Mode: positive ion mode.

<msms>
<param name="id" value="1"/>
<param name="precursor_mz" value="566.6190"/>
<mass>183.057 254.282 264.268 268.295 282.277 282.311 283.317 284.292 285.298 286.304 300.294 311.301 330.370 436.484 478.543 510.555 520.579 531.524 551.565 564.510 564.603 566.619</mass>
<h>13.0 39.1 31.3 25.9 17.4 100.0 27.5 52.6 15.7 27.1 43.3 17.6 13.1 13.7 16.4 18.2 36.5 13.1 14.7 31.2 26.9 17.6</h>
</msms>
Losses from the precursor: C2H6O to 520.579. No confident formula. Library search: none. RT = 736 s

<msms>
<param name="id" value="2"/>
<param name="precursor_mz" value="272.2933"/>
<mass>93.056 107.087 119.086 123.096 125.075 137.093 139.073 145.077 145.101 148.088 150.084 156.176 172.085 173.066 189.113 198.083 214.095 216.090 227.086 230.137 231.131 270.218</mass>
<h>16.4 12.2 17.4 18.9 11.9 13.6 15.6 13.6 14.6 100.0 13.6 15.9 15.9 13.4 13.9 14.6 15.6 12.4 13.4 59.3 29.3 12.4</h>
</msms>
Tentative composition C17H38NO+. Much of the strong signal is not assigned to this ion. RT = 737 s

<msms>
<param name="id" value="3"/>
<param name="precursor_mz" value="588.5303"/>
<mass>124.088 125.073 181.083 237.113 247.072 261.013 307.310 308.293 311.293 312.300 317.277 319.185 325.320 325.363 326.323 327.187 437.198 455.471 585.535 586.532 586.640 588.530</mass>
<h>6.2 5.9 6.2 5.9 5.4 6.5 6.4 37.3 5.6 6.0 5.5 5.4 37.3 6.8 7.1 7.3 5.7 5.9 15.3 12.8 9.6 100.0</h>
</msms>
Ion formula C36H71NNaO3+; adduct and structure open. Another ion of the same compound would help confirm this. RT = 744 s

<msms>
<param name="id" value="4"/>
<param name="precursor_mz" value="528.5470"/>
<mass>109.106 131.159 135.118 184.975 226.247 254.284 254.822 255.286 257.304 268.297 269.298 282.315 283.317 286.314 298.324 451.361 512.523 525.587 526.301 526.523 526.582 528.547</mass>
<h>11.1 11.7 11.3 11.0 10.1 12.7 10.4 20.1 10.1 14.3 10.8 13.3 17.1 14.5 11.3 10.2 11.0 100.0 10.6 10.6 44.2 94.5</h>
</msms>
Tentative composition C35H71NNa+. Another ion of the same compound would help confirm this. Much of the strong signal is not assigned to this ion. RT = 750 s

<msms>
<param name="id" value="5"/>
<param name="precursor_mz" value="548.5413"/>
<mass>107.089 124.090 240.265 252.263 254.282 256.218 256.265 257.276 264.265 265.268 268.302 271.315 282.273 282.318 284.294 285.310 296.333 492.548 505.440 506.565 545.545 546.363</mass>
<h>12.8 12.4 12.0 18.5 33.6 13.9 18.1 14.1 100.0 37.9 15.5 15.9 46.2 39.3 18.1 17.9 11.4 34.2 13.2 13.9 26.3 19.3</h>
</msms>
Tentative composition C36H70NO2+. This scan alone may not settle the call. Much of the strong signal is not assigned to this ion. RT = 751 s

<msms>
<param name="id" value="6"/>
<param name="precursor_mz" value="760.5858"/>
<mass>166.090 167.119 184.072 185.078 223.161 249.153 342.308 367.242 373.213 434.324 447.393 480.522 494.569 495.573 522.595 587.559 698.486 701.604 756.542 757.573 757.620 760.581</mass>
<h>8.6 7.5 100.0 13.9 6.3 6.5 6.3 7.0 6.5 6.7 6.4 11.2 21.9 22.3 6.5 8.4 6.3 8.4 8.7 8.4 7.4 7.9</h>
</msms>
Likely the lipid PC 34:1 (C42H82NO8P, [M+H]+). This scan alone may not settle the call. (p = 0.89). RT = 753 s.
Fragment ions: m/z 184.072 C5H15NO4P+; m/z 367.242 C28H31+; m/z 447.393 C26H56O3P+; m/z 522.595 C36H76N+; m/z 587.559 C36H75O5+; m/z 760.581 C42H83NO8P+ (precursor)

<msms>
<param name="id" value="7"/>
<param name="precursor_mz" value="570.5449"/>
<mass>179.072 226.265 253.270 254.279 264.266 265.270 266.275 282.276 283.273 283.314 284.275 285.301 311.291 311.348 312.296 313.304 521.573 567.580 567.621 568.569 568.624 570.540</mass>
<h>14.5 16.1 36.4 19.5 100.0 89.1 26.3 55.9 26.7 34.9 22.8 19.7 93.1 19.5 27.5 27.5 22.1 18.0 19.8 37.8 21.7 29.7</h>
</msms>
Tentative composition C35H72NO4+. This scan alone may not settle the call. Much of the strong signal is not assigned to this ion. RT = 759 s

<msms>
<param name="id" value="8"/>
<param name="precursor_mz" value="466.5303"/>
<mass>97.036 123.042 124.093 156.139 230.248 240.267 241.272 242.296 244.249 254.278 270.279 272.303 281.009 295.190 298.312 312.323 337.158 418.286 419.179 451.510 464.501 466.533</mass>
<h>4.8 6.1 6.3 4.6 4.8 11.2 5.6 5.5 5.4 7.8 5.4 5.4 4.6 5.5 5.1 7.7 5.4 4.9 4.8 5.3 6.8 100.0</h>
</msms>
Tentative composition C32H68N+. This scan alone may not settle the call. RT = 765 s

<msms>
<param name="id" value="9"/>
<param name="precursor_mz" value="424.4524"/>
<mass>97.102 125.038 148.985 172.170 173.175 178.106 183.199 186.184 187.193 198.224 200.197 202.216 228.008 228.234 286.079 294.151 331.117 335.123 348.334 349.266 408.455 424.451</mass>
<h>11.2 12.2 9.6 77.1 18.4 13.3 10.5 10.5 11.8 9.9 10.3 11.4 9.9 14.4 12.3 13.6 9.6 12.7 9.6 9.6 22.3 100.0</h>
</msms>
Low-mass fragments fit 172.170 C10H22NO+, 97.102 C7H13+. No confident formula. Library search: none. RT = 769 s

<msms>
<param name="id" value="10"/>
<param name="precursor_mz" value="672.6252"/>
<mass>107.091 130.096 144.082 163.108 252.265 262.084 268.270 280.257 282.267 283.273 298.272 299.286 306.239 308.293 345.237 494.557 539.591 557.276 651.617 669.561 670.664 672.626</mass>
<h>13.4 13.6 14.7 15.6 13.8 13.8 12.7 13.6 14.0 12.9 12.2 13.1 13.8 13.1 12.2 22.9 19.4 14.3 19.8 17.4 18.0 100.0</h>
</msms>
Ion formula C42H83NNaO3+; adduct and structure open. Another ion of the same compound would help confirm this. Much of the strong signal is not assigned to this ion. RT = 775 s

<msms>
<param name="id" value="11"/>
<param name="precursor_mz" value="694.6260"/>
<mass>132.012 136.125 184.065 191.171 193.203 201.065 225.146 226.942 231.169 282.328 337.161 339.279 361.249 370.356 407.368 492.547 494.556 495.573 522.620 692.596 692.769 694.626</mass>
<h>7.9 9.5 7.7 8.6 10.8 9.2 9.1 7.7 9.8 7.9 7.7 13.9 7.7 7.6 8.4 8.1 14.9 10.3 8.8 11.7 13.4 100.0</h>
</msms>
Tentative composition C43H84NO5+. This scan alone may not settle the call. RT = 783 s

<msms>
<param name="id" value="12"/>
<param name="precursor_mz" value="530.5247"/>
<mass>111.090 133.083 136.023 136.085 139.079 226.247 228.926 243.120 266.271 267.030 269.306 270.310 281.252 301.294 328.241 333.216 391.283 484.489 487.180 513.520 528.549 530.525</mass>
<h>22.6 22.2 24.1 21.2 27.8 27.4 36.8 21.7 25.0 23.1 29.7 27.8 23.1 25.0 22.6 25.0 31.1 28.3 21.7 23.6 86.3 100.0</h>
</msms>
Tentative composition C36H68NO+. This scan alone may not settle the call. Much of the strong signal is not assigned to this ion. RT = 783 s

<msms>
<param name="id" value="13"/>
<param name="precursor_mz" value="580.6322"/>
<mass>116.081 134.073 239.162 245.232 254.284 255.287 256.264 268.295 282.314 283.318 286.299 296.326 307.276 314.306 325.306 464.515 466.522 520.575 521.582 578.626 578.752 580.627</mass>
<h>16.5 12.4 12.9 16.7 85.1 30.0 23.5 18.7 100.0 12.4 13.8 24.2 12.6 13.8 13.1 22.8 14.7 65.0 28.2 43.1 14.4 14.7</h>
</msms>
Tentative composition C39H82NO+. This scan alone may not settle the call. Much of the strong signal is not assigned to this ion. RT = 786 s

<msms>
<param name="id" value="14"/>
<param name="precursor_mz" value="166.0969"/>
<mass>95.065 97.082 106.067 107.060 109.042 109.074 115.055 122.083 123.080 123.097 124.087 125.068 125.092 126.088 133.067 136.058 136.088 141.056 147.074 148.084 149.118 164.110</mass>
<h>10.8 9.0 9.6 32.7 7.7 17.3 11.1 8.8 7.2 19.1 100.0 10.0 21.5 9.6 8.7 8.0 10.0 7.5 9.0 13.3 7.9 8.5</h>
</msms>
Ion C8H12N3O+, likely [M+H]+ of C8H11N3O; structure open. (p = 0.84). RT = 791 s.
Fragment ions: m/z 107.060 C6H7N2+ (loss of C2H5NO); m/z 109.074 C6H9N2+ (loss of C2H3NO); m/z 124.087 C6H10N3+ (loss of C2H2O)
Ranked candidates for C8H11N3O [M+H]+: CC(=O)Nc1cc(C)cc(N)n1 (in silico) (0.04); CC(=O)Nc1c(N)cccc1N (in silico) (0.03); CC(=O)Nc1ccc(C)c(N)n1 (in silico) (0.03); not listed (0.90)

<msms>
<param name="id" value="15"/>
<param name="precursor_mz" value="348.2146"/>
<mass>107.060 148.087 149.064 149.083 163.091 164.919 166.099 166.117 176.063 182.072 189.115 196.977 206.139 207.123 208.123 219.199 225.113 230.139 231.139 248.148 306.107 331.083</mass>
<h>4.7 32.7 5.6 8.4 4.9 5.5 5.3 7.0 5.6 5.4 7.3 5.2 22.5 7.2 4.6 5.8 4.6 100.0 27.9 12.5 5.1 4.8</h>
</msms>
Formula candidates: C20H30NO4+ 0.62. If C20H30NO4+: fragment formulas: 231.139 C15H19O2+, 230.139 C11H20NO4+, 206.139 C9H20NO4+. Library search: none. RT = 792 s

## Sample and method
Species: Homo sapiens
Instrument: maXis
This injection: dose: pH 5.5; clinical group: cystic fibrosis; material: cystic fibrosis sputum; treatment: culture in medium at set pH
Project: WinCF pH Experiment Dec 2015
